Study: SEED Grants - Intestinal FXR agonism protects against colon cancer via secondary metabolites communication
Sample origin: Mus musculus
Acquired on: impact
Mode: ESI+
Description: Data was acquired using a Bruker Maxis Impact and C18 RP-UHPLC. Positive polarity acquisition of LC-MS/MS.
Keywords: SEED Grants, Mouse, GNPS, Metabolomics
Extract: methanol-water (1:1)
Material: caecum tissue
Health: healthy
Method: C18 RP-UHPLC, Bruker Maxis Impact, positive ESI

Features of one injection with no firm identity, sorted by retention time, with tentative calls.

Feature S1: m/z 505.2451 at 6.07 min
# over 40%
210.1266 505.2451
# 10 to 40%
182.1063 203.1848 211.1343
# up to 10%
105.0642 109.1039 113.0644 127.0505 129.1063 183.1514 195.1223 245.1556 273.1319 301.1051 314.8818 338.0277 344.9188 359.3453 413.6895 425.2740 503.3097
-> Tentatively CN(C)c1ccc(-c2ccc(CN(C(=O)C3CCCCC3)c3cccc(C=CC(=O)O)c3)cc2)cc1 (C31H34N2O3, [M+Na]+). This ion alone may not settle the call.
Peak formulas, by exact mass: m/z 505.2451 precursor; m/z 211.1343 C13H18NNa+•; m/z 210.1266 C13H17NNa+; m/z 127.0505 C5H7N2O2+

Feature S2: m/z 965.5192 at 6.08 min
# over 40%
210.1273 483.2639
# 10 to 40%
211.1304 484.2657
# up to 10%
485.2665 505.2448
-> Tentatively CN(C)c1ccc(-c2ccc(CN(C(=O)C3CCCCC3)c3cccc(C=CC(=O)O)c3)cc2)cc1 (C31H34N2O3, [2M+H]+). This ion alone may not settle the call.
Peak formulas, by exact mass: m/z 505.2448 C28H33N4O5+; m/z 483.2639 C31H35N2O3+; m/z 210.1273 C15H16N+

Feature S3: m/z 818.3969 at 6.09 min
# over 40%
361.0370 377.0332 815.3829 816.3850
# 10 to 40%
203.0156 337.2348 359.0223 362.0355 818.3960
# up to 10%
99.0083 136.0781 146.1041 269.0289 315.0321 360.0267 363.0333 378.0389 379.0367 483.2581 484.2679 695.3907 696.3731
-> C41H62NaO15+; most likely C41H62O15 as [M+Na]+. No structure assigned. What was isolated is the M+1 isotope of that ion.
